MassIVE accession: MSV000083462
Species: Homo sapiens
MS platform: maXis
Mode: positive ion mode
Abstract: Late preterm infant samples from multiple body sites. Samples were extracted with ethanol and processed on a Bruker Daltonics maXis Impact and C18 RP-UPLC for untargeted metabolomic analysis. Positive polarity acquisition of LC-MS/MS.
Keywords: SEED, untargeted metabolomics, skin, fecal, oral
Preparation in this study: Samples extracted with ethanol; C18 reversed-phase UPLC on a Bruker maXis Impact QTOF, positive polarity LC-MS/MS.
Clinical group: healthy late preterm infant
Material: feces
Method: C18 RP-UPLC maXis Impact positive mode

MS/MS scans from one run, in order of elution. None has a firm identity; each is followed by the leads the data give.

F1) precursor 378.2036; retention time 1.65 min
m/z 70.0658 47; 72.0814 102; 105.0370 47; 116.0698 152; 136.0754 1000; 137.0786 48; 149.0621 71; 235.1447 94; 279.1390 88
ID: Main product ions: 136.0754 C8H10NO+, 116.0698 C5H10NO2+. Tentatively Tyr-Val-Pro, CC(C)C(NC(=O)C(N)Cc1ccc(O)cc1)C(=O)N1CCCC1C(=O)O or a related isomer (C19H27N3O5, [M+H]+). (p = 0.52).
Possible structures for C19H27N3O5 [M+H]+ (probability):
  Val-Tyr-Pro, CC(C)C(N)C(=O)NC(Cc1ccc(O)cc1)C(=O)N1CCCC1C(=O)O: 0.27
  Tyr-Val-Pro, CC(C)C(NC(=O)C(N)Cc1ccc(O)cc1)C(=O)N1CCCC1C(=O)O: 0.20
  something else: 0.53

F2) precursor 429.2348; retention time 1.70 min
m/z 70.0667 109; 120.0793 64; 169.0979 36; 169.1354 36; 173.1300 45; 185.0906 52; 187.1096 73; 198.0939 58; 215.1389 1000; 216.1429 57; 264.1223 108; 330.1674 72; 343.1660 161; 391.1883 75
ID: Ion C19H33N4O7+, likely [M+H]+ of C19H32N4O7; structure open. A better scan would help confirm this. (p = 0.89).
Possible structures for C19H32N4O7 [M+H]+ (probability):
  CC(C)C(N)C(=O)NC(CC(=O)O)C(=O)N1CCCC1C(=O)NC(C(=O)O)C(C)C (in silico): 0.13
  something else: 0.87

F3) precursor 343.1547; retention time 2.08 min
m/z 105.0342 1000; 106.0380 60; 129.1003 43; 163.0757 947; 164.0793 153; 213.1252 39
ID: [M+H]+ of C20H22O5; best candidate, uncertain: Di(propylene glycol) dibenzoate, CC(COCC(C)OC(=O)c1ccccc1)OC(=O)c1ccccc1. (p = 0.61).
Possible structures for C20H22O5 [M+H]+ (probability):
  Di(propylene glycol) dibenzoate, CC(COCC(C)OC(=O)c1ccccc1)OC(=O)c1ccccc1: 0.61
  2-(2-benzoyloxypropoxy)propyl benzoate, CC(COC(=O)c1ccccc1)OCC(C)OC(=O)c1ccccc1: 0.11
  3-(3-benzoyloxypropoxy)propyl benzoate, O=C(OCCCOCCCOC(=O)c1ccccc1)c1ccccc1: 0.10
  2-(1-benzoyloxypropan-2-yloxy)propyl benzoate, CC(COC(=O)c1ccccc1)OC(C)COC(=O)c1ccccc1: 0.09
  something else: 0.09

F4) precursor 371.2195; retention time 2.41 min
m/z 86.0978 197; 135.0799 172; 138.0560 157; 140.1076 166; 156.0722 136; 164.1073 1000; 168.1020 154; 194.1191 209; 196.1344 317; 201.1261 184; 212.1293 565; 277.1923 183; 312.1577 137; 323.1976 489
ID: Fragment formulas: 323.1976 C17H27N2O4+, 212.1293 C11H18NO3+, 196.1344 C11H18NO2+, 194.1191 C11H16NO2+, 164.1073 C10H14NO+, 86.0978 C5H12N+. Ion formula probably C18H31N2O6+. (p = 0.78)

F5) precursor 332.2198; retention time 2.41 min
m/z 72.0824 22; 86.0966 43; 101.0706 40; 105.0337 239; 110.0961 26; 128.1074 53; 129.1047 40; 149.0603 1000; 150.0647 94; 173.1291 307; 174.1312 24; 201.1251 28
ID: Ion C15H30N3O5+, likely [M+H]+ of C15H29N3O5; structure open. A better scan would help confirm this. (p = 0.89).
Possible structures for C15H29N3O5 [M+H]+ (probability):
  Thr-Val-Ile, CCC(C)C(NC(=O)C(NC(=O)C(N)C(C)O)C(C)C)C(=O)O: 0.07
  Thr-Val-Leu, CC(C)CC(NC(=O)C(NC(=O)C(N)C(C)O)C(C)C)C(=O)O: 0.03
  something else: 0.90

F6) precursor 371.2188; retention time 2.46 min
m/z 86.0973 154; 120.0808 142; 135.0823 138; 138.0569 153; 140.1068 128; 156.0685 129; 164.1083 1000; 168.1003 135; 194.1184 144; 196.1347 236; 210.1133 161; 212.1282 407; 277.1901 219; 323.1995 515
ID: Peaks explained: 323.1995 C17H27N2O4+, 212.1282 C11H18NO3+, 196.1347 C11H18NO2+, 164.1083 C10H14NO+. Ion formula probably C18H31N2O6+. (p = 0.78)

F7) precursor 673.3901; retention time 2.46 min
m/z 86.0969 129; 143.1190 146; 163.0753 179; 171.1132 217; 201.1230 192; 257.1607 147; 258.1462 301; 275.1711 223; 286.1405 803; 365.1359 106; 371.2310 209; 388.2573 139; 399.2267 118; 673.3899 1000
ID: Fragments: 275.1711 C11H23N4O4+, 143.1190 C7H15N2O+, 86.0969 C5H12N+. Tentatively CCC(C)C(NC(=O)C(CC(=O)O)NC(=O)C(CC(C)C)NC(=O)CN)C(=O)NC(CCC(N)=O)C(=O)NC(CCCCN)C(=O)O or a related isomer (C29H52N8O10, [M+H]+). (p = 0.52).
Possible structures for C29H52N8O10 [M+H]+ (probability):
  CCC(C)C(NC(=O)C(CC(=O)O)NC(=O)C(CC(C)C)NC(=O)CN)C(=O)NC(CCC(N)=O)C(=O)NC(CCCCN)C(=O)O: 0.35
  something else: 0.65

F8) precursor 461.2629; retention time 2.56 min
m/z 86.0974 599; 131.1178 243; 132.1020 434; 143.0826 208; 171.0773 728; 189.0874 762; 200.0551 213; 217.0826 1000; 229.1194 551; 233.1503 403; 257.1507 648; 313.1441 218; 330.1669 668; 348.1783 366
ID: Ion C20H37N4O8+, likely [M+H]+ of C20H36N4O8; structure open. A better scan would help confirm this. (p = 0.91)

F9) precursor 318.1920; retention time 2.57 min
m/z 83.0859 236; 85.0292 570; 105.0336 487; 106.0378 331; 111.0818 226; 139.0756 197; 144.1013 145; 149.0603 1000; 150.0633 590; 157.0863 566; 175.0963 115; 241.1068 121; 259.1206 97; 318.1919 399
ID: Fragment formulas: 157.0863 C8H13O3+, 149.0603 C9H9O2+, 105.0336 C7H5O+, 85.0292 C4H5O2+. A weak lead: CAR 8:1;O2, C15H27NO6, [M+H]+. (p = 0.65)

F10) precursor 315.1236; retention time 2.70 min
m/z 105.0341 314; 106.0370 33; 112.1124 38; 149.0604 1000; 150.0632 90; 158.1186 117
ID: Peaks explained: 149.0604 C9H9O2+, 105.0341 C7H5O+. [M+H]+ of C18H18O5; probably Diethylene glycol dibenzoate, O=C(OCCOCCOC(=O)c1ccccc1)c1ccccc1 or a near isomer. (p = 0.89).
Possible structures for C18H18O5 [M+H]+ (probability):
  Diethylene glycol dibenzoate, O=C(OCCOCCOC(=O)c1ccccc1)c1ccccc1: 0.48
  something else: 0.52

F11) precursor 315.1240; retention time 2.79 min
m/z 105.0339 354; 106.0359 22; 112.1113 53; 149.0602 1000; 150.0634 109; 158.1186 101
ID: Fragment formulas: 149.0602 C9H9O2+, 105.0339 C7H5O+. [M+H]+ of C18H18O5; probably Diethylene glycol dibenzoate, O=C(OCCOCCOC(=O)c1ccccc1)c1ccccc1 or a near isomer. (p = 0.89).
Possible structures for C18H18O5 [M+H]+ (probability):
  Diethylene glycol dibenzoate, O=C(OCCOCCOC(=O)c1ccccc1)c1ccccc1: 0.48
  something else: 0.52

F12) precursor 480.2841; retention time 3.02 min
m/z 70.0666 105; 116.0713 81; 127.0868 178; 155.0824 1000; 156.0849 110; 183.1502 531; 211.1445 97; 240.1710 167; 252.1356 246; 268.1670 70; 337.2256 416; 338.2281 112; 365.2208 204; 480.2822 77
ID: Assigned ions: 337.2256 C17H29N4O3+, 252.1356 C12H18N3O3+, 183.1502 C10H19N2O+, 155.0824 C7H11N2O2+. Tentatively CCC(C)C(NC(=O)C1CCCN1C(=O)CNC(=O)C1CCCN1)C(=O)N1CCCC1C(=O)O or a related isomer (C23H37N5O6, [M+H]+). (p = 0.56).
Possible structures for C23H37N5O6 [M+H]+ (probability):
  CCC(C)C(NC(=O)C1CCCN1C(=O)CNC(=O)C1CCCN1)C(=O)N1CCCC1C(=O)O: 0.56
  CC(C)CC(NC(=O)C1CCCN1C(=O)CNC(=O)C1CCCN1)C(=O)N1CCCC1C(=O)O (in silico): 0.03
  something else: 0.41

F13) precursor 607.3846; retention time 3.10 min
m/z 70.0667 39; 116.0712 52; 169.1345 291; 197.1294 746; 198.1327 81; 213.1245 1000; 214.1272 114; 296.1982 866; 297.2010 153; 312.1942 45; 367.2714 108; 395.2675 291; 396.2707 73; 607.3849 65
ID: Fragment formulas: 213.1245 C10H17N2O3+, 197.1294 C10H17N2O2+, 169.1345 C9H17N2O+, 116.0712 C5H10NO2+. Tentatively CC(C)C(NC(=O)C1CCCN1)C(=O)NC(C(=O)NC(C(=O)N1CCCC1C(=O)N1CCCC1C(=O)O)C(C)C)C(C)C or a related isomer (C30H50N6O7, [M+H]+). (p = 0.65).
Possible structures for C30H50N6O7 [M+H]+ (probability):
  CC(C)C(NC(=O)C1CCCN1)C(=O)NC(C(=O)NC(C(=O)N1CCCC1C(=O)N1CCCC1C(=O)O)C(C)C)C(C)C: 0.65
  CC(C)C(N)C(=O)N1CCCC1C(=O)NC(C(=O)NC(C(=O)N1CCCC1C(=O)N1CCCC1C(=O)O)C(C)C)C(C)C (in silico): 0.04
  something else: 0.31

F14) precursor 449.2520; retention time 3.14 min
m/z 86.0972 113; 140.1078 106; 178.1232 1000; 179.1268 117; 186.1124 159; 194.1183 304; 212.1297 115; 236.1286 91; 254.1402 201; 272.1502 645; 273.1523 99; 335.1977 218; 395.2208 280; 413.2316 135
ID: Precursor loses 2 H2O to 413.2316, 3 H2O to 395.2208. Peaks explained: 395.2208 C20H31N2O6+, 335.1977 C18H27N2O4+, 272.1502 C13H22NO5+, 254.1402 C13H20NO4+, 194.1183 C11H16NO2+, 178.1232 C11H16NO+. Ion C20H37N2O9+, likely [M+H]+ of C20H36N2O9; structure open. Class: Carboxylic acids and derivatives. (p = 0.88)

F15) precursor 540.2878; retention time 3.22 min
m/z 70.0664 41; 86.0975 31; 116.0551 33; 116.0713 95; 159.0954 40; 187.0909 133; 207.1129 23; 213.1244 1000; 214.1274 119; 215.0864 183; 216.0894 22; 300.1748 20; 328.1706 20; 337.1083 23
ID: Ion formula probably C25H42N5O6S+. Class: Polypeptides. (p = 0.80)

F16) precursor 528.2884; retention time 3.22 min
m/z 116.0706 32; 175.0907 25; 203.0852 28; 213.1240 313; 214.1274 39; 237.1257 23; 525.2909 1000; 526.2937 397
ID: Composition C24H42N5O6S+; not identified further. A better scan would help confirm this. Some main peaks are unassigned, so the spectrum may be mixed.

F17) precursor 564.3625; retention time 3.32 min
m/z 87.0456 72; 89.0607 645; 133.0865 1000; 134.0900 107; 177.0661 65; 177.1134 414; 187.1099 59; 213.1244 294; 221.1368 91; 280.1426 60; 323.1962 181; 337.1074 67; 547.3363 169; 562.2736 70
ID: Precursor loses NH3 to 547.3363. Tentatively dodecaethylene glycol, OCCOCCOCCOCCOCCOCCOCCOCCOCCOCCOCCOCCO or a related isomer (C24H50O13, [M+NH4]+). A better scan would help confirm this. (p = 0.61).
Possible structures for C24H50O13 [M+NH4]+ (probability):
  dodecaethylene glycol, OCCOCCOCCOCCOCCOCCOCCOCCOCCOCCOCCOCCO: 0.42
  something else: 0.58

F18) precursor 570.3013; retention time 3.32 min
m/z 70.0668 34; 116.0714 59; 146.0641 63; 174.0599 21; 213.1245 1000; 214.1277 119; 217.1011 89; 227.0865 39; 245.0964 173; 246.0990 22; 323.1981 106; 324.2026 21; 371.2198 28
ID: Peaks explained: 213.1245 C10H17N2O3+, 146.0641 C6H12NOS+. Ion C26H44N5O7S+, likely [M+H]+ of C26H43N5O7S; structure open. (p = 0.80)

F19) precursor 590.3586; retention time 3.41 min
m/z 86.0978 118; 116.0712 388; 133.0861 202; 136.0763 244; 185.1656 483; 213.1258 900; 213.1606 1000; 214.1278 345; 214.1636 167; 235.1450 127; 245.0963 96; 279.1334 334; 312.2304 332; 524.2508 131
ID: Ion formula probably C30H48N5O7+. (p = 0.59).
Possible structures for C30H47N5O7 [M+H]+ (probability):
  CC(C)CC(N)C(=O)NC(C(=O)NC(C(=O)NC(Cc1ccc(O)cc1)C(=O)N1CCCC1C(=O)O)C(C)C)C(C)C: 0.21
  something else: 0.79

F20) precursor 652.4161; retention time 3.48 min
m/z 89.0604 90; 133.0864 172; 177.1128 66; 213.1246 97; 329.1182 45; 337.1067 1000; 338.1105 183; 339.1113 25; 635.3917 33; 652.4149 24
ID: Ion formula probably C28H62NO15+.

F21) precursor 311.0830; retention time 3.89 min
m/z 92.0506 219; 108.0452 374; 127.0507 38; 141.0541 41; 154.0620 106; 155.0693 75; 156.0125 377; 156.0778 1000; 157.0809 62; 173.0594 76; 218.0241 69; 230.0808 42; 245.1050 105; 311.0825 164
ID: Main product ions: 156.0778 C6H10N3O2+, 156.0125 C6H6NO2S+. [M+H]+ of C12H14N4O4S, probably Sulfadimethoxine, COc1cc(NS(=O)(=O)c2ccc(N)cc2)nc(OC)n1. Class: Benzene and substituted derivatives. (p = 0.79).
Possible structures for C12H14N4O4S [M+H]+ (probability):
  Sulfadimethoxine, COc1cc(NS(=O)(=O)c2ccc(N)cc2)nc(OC)n1: 0.79
  sulphamoprine, COc1cc(OC)nc(NS(=O)(=O)c2ccc(N)cc2)n1: 0.09
  Sulfadoxine, COc1ncnc(NS(=O)(=O)c2ccc(N)cc2)c1OC: 0.05
  something else: 0.07

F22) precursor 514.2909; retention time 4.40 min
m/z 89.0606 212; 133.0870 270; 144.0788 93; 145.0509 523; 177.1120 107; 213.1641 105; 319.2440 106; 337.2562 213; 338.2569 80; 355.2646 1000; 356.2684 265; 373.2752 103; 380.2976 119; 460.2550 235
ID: Ion formula probably C26H44NO7S+. A better scan would help confirm this. (p = 0.63)

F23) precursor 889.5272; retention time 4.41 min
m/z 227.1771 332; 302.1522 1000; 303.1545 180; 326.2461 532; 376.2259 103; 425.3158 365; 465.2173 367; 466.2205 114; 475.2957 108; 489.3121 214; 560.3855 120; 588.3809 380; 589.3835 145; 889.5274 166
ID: Assigned ions: 326.2461 C17H32N3O3+, 302.1522 C16H20N3O3+. Tentatively CC(C)CC(N)C(=O)NC(CC(C)C)C(=O)NC(C(=O)NC(C(=O)NC(Cc1ccc(O)cc1)C(=O)N1CCCC1C(=O)NC(Cc1c[nH]c2ccccc12)C(=O)O)C(C)C)C(C)C or a related isomer (C47H68N8O9, [M+H]+). Class: Polypeptides. (p = 0.67).
Possible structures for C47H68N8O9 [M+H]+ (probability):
  CC(C)CC(N)C(=O)NC(CC(C)C)C(=O)NC(C(=O)NC(C(=O)NC(Cc1ccc(O)cc1)C(=O)N1CCCC1C(=O)NC(Cc1c[nH]c2ccccc12)C(=O)O)C(C)C)C(C)C: 0.67
  something else: 0.33

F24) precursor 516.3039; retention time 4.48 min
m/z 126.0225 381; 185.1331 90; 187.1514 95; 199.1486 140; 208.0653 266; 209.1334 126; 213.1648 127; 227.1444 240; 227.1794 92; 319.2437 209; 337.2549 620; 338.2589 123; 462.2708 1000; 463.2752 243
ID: Precursor loses 3 H2O to 462.2708. Ion C26H46NO7S+, likely [M+H]+ of C26H45NO7S; structure open. Class: Steroids and steroid derivatives. A better scan would help confirm this. (p = 0.88).
Possible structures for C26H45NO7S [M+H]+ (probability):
  CC(C(O)CC(=O)NCCS(=O)(=O)O)C1CCC2C3C(O)CC4CC(O)CCC4(C)C3CCC12C (in silico): 0.16
  something else: 0.84

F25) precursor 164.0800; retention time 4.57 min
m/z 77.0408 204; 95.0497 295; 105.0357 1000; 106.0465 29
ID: Ion C10H11O2+, likely [M+H]+ of C10H10O2; structure open. The selected precursor is its M+1 isotope peak. (p = 0.72)

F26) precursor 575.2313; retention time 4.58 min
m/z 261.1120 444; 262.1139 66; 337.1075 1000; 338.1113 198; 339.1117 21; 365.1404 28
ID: Ion formula probably C31H36NaO9+. (p = 0.60)

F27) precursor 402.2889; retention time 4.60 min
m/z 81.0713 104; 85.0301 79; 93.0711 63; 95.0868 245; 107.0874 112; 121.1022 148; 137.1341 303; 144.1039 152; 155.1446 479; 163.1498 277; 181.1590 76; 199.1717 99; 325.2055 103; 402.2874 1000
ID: Ion C21H40NO6+, likely [M+H]+ of C21H39NO6; structure open. A better scan would help confirm this. (p = 0.80)

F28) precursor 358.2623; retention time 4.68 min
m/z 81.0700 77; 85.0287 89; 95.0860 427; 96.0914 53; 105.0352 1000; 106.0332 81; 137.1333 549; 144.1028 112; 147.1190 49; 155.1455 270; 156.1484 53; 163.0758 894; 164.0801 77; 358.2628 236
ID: Ion C19H36NO5+, likely [M+H]+ of C19H35NO5; structure open. A better scan would help confirm this. (p = 0.73)

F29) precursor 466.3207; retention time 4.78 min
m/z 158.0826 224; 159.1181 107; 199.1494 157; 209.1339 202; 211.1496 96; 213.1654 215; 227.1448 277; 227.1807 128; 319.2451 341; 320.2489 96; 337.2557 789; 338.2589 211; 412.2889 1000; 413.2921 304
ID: Precursor loses 3 H2O to 412.2889. Peaks explained: 412.2889 C26H38NO3+, 337.2557 C24H33O+, 319.2451 C24H31+, 227.1448 C16H19O+, 213.1654 C16H21+, 158.0826 C7H12NO3+. [M+H]+ of C26H43NO6; best candidate, uncertain: glycocholic acid, CC(CCC(=O)NCC(=O)O)C1CCC2C3C(O)CC4CC(O)CCC4(C)C3CC(O)C12C. Class: Steroids and steroid derivatives. (p = 0.70).
Possible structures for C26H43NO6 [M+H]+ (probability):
  glycocholic acid, CC(CCC(=O)NCC(=O)O)C1CCC2C3C(O)CC4CC(O)CCC4(C)C3CC(O)C12C: 0.70
  CC(CCC(=O)NCC(=O)O)C1CCC2C3(O)CCC4CC(O)CCC4(C)C3CC(O)C12C: 0.06
  something else: 0.24
